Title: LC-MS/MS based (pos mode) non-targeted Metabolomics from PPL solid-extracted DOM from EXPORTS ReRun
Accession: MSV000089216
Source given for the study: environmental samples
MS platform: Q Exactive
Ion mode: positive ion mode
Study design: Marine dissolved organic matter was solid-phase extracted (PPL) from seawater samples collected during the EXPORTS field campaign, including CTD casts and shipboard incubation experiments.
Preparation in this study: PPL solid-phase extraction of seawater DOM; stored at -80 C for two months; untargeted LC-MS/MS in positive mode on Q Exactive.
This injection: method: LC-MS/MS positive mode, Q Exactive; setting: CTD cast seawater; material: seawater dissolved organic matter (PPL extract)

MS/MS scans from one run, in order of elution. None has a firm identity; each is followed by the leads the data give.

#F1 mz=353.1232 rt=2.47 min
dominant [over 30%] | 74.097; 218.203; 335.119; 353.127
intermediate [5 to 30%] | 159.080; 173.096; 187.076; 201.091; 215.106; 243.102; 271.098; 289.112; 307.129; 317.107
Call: Ion formula C17H21O8+; adduct and structure open. A better scan would help confirm this.

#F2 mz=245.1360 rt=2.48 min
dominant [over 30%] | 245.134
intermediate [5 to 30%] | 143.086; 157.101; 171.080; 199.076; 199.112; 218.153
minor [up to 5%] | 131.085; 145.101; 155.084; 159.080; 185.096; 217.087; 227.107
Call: By mass alone: 157.101 C12H13+, 145.101 C11H13+, 143.086 C11H11+.

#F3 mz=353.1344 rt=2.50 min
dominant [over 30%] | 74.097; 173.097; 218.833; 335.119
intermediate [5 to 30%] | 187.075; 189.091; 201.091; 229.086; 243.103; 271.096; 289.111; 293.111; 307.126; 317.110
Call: By mass alone: 74.097 C4H12N+.

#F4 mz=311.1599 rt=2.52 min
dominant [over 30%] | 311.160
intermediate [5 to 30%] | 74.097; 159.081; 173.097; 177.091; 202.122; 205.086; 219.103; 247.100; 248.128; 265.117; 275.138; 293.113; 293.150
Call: Reads as calcium adduct ion (CaC9H27N4O5+). (p = 0.54)

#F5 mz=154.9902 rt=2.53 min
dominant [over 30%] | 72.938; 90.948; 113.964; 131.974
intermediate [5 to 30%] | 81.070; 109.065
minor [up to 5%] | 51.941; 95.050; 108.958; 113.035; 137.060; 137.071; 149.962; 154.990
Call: Likely inorganic or metal-containing ion. (p = 0.80)

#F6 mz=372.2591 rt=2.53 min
dominant [over 30%] | 74.097; 89.060 [C4H9O2+]
intermediate [5 to 30%] | 57.071 [C4H9+]; 133.086 [C6H13O3+]; 218.858
minor [up to 5%] | 162.092; 177.113 [C8H17O4+]; 201.091; 290.104; 308.113; 319.080; 319.118; 337.130; 354.116
Call: Best ion formula, uncertain: C16H38NO8+. (p = 0.64)

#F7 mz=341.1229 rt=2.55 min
dominant [over 30%] | 74.097
intermediate [5 to 30%] | 145.101 [C11H13+]; 161.097 [C11H13O+]; 163.075 [C10H11O2+]; 177.091 [C11H13O2+]; 189.091 [C12H13O2+]; 203.070; 217.086 [C13H13O3+]; 231.065 [C13H11O4+]; 231.101 [C14H15O3+]; 259.097 [C15H15O4+ (CH6O4 lost)]; 277.110; 305.108; 323.122
Call: Best ion formula, uncertain: C16H21O8+. (p = 0.65)

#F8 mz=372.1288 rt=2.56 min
dominant [over 30%] | 74.097
intermediate [5 to 30%] | 57.071 [C4H9+]; 218.897; 319.117
minor [up to 5%] | 151.076; 173.096; 177.054; 203.071; 291.086; 291.121; 309.099; 326.122; 337.089; 354.117
Call: Ion formula C16H22NO9+; adduct and structure open. A better scan would help confirm this. (p = 0.91)

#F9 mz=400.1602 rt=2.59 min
dominant [over 30%] | 74.097 [C4H12N+]
intermediate [5 to 30%] | 57.070 [C4H9+]; 219.953; 319.117 [C17H19O6+ (CH7NO3 lost)]
minor [up to 5%] | 95.050; 152.071; 245.118; 246.110; 291.087; 301.106; 318.099; 329.099; 347.114 [C18H19O7+ (2 H2O + NH3 lost)]; 365.124 [C18H21O8+ (H2O + NH3 lost)]
Call: Best ion formula, uncertain: C18H26NO9+. (p = 0.73)

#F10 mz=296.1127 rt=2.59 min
dominant [over 30%] | 74.097 [C4H12N+]; 204.102 [C12H14NO2+ (C2H4O4 lost)]; 250.107; 278.102 [C14H16NO5+ (H2O lost)]; 296.113 [C14H18NO6+ precursor]
intermediate [5 to 30%] | 161.096 [C11H13O+]; 190.087 [C11H12NO2+]; 208.097 [C11H14NO3+ (C3H4O3 lost)]; 218.081 [C12H12NO3+ (C2H6O3 lost)]; 224.128 [C12H18NO3+ (C2O3 lost)]; 232.099; 260.091; 264.124; 278.139
Call: Ion formula C14H18NO6+; adduct and structure open. (p = 1.00)

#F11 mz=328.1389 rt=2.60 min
dominant [over 30%] | 74.097 [C4H12N+]
intermediate [5 to 30%] | 57.071 [C4H9+]; 133.101 [C10H13+]; 163.075 [C10H11O2+]; 247.097 [C14H15O4+ (CH7NO3 lost)]; 264.088 [C13H14NO5+ (C2H8O2 lost)]; 264.122; 275.093; 292.081; 292.118 [C15H18NO5+ (2 H2O lost)]; 293.102 [C15H17O6+ (H2O + NH3 lost)]; 310.091; 310.127; 328.139 [C15H22NO7+ precursor]
Call: C15H22NO7+; most likely C15H21NO7 as [M+H]+. No structure assigned. A better scan would help confirm this. (p = 0.81).
Ranked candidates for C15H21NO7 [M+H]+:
- 0.26 Sesbanimide A, C=C1COC(O)(C2OCOC(C3CC(=O)NC(=O)C3)C2O)C1C
- 0.11 Sesbanimide D, C=C(CO)C(C)C(=O)C1OCOC(C2CC(=O)NC(=O)C2)C1O
- 0.07 C=C1CC(C)C(O)(C2OCOC(C3CC(=O)N=C(O)C3)C2O)O1
- 0.04 CC(=CC1OC(=O)C(C)C1O)C1CNC(C(=O)O)C1CC(=O)O
- 0.52 something else

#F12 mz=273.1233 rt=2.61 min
dominant [over 30%] | 273.124 [C15H17N2O3+ precursor]
intermediate [5 to 30%] | 162.091 [C10H12NO+]; 165.066 [C8H9N2O2+]; 200.107 [C13H14NO+ (C2H3NO2 lost)]; 214.086 [C13H12NO2+ (C2H5NO lost)]; 218.018; 227.109; 228.102 [C14H14NO2+ (CH3NO lost)]; 231.112; 255.114 [C15H15N2O2+ (H2O lost)]
minor [up to 5%] | 185.096 [C13H13O+ (C2H4N2O2 lost)]; 190.087 [C11H12NO2+ (C4H5NO lost)]; 199.112 [C14H15O+ (CH2N2O2 lost)]; 245.127
Call: Best ion formula, uncertain: C15H17N2O3+. (p = 0.86)

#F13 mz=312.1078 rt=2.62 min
dominant [over 30%] | 74.097 [C4H12N+]; 218.913; 294.097 [C14H16NO6+ (H2O lost)]
intermediate [5 to 30%] | 164.071 [C9H10NO2+]; 206.081 [C11H12NO3+]; 220.097 [C12H14NO3+ (C2H4O4 lost)]; 222.112 [C12H16NO3+ (C2H2O4 lost)]; 234.077 [C12H12NO4+ (C2H6O3 lost)]; 248.092 [C13H14NO4+ (CH2O2 + H2O lost)]; 262.070; 266.103 [C13H16NO5+ (CH2O2 lost)]; 276.086; 294.134; 312.107 [C14H18NO7+ precursor]
Call: C14H18NO7+; most likely C14H17NO7 as [M+H]+. No structure assigned. (p = 0.78).
Ranked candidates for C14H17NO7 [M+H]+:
- 0.27 O=C(O)CCC(NC(Cc1ccc(O)cc1)C(=O)O)C(=O)O
- 0.06 Dhurrin, N#CC(OC1OC(CO)C(O)C(O)C1O)c1ccc(O)cc1
- 0.67 something else

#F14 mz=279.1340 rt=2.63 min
dominant [over 30%] | 261.122; 279.133 [C14H19N2O4+ precursor]
intermediate [5 to 30%] | 159.080 [C11H11O+]; 161.096 [C11H13O+]; 173.095; 187.075 [C12H11O2+ (C2H8N2O2 lost)]; 188.106; 191.070; 229.133; 230.081 [C13H12NO3+ (CH7NO lost)]; 234.112 [C13H16NO3+ (CH3NO lost)]; 247.144; 248.092 [C13H14NO4+ (CH5N lost)]; 262.107
Call: Best ion formula, uncertain: C14H19N2O4+. A better scan would help confirm this. (p = 0.80)

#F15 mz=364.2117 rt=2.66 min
dominant [over 30%] | 332.186 [C19H26NO4+ (CH4O lost)]; 364.213 [C20H30NO5+ precursor]
intermediate [5 to 30%] | 74.097 [C4H12N+]; 124.112 [C8H14N+]; 218.857; 346.136
minor [up to 5%] | 107.086 [C8H11+]; 258.116; 272.094; 272.128; 314.176 [C19H24NO3+ (CH6O2 lost)]; 318.098; 318.138; 346.204
Call: Best ion formula, uncertain: C20H30NO5+. (p = 0.75)

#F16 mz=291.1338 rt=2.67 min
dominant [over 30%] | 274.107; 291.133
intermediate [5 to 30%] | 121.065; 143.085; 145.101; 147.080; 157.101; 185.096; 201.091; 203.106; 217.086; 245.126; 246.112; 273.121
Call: Neutral losses: NH3 to 274.107, CH3NO to 246.112. By mass alone: 157.101 C12H13+, 147.080 C10H11O+, 121.065 C8H9O+.

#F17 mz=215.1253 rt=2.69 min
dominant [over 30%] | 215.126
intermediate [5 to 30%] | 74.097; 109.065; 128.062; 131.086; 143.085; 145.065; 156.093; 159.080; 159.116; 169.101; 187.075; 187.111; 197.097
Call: By mass alone: 74.097 C4H12N+.

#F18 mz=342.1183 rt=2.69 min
dominant [over 30%] | 74.097 [C4H12N+]
intermediate [5 to 30%] | 57.071 [C4H9+]; 136.075 [C8H10NO+]; 179.069; 202.086 [C12H12NO2+]; 234.113 [C13H16NO3+]; 250.106; 278.102; 282.096; 289.107; 296.073; 296.112; 306.098 [C15H16NO6+ (2 H2O lost)]; 324.108 [C15H18NO7+ (H2O lost)]
Call: Best ion formula, uncertain: C15H20NO8+. (p = 0.87)

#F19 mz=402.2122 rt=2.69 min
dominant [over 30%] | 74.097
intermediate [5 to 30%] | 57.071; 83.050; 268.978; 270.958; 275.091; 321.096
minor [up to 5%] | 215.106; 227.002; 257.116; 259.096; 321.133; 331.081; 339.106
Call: Formula candidates: C19H32NO8+, score 0.24. By mass alone: 83.050 C5H7O+, 74.097 C4H12N+.

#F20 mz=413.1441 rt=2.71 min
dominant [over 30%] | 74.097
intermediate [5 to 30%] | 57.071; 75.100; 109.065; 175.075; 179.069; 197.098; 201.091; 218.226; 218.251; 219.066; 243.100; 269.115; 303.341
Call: Best ion formula, uncertain: C19H25O10+. A better scan would help confirm this. Some main peaks are unassigned, so the spectrum may be mixed.

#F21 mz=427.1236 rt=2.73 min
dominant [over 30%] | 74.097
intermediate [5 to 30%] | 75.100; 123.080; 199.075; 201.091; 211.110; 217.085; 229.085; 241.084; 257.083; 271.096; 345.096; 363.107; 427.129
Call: By mass alone: 74.097 C4H12N+.

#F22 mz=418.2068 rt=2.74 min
dominant [over 30%] | 74.097 [C4H12N+]
intermediate [5 to 30%] | 57.070 [C4H9+]; 218.812
minor [up to 5%] | 77.940; 189.089; 213.091; 219.014; 291.083; 303.339; 319.118 [C17H19O6+ (C2H13NO3 lost)]; 337.129
Call: Best ion formula, uncertain: C19H32NO9+. This ion alone may not settle the call. (p = 0.72)

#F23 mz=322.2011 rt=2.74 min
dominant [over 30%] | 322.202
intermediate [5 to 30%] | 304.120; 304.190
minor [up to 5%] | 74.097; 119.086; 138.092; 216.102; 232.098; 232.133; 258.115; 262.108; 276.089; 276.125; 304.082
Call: Best ion formula, uncertain: C18H28NO4+.

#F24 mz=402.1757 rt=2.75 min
dominant [over 30%] | 74.097
intermediate [5 to 30%] | 57.071 [C4H9+]; 194.049; 218.077; 349.091; 367.099
minor [up to 5%] | 83.050; 201.090; 231.102; 275.091; 303.086; 303.124; 321.096; 339.105
Call: Best ion formula, uncertain: C18H28NO9+. The call may need more than this one scan. (p = 0.66)

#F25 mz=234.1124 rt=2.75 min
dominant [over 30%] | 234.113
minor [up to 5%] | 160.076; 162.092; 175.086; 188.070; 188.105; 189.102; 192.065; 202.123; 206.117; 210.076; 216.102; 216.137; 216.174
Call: Ion formula C13H16NO3+; adduct and structure open.

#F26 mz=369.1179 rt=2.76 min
dominant [over 30%] | 74.097; 218.776
intermediate [5 to 30%] | 161.096 [C11H13O+]; 173.096 [C12H13O+]; 187.076 [C12H11O2+]; 189.090 [C12H13O2+]; 201.091 [C13H13O2+]; 213.091 [C14H13O2+]; 217.085; 259.097 [C15H15O4+]; 277.108 [C15H17O5+ (C2H4O4 lost)]; 287.091 [C16H15O5+ (CH6O4 lost)]; 305.102 [C16H17O6+ (CH2O2 + H2O lost)]; 351.112
Call: C17H21O9+; most likely C17H20O9 as [M+H]+. No structure assigned. (p = 0.83)

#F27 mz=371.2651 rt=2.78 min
dominant [over 30%] | 74.097 [C4H12N+]; 210.149 [C12H20NO2+]
intermediate [5 to 30%] | 89.060; 100.113 [C6H14N+]; 111.044 [C6H7O2+]; 128.070 [C6H10NO2+]; 159.080 [C11H11O+]; 175.076 [C11H11O2+]; 182.154 [C11H20NO+]; 209.164; 227.176 [C12H23N2O2+]; 289.106; 337.211; 354.238
Call: Tentatively N'-[6-[(6-amino-6-oxohexanoyl)amino]hexyl]hexanediamide, NC(=O)CCCCC(=O)NCCCCCCNC(=O)CCCCC(N)=O or a related isomer (C18H34N4O4, [M+H]+). (p = 0.51).
Ranked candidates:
- 0.41 N'-[6-[(6-amino-6-oxohexanoyl)amino]hexyl]hexanediamide, NC(=O)CCCCC(=O)NCCCCCCNC(=O)CCCCC(N)=O as [M+H]+
- 0.03 O=C1CCCCC(=O)NC(=O)CCCCC(=O)NCCCCCCN1 as [M+NH4]+ (in silico)
- 0.56 something else

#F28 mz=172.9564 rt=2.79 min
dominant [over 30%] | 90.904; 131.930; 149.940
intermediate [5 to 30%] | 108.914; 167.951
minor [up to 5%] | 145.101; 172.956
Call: Likely inorganic or metal-containing ion. (p = 0.80)

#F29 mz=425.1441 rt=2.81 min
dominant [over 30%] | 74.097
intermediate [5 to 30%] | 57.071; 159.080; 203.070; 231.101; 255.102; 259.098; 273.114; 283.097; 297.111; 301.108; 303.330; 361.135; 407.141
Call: Best ion formula, uncertain: C20H25O10+. This ion alone may not settle the call.
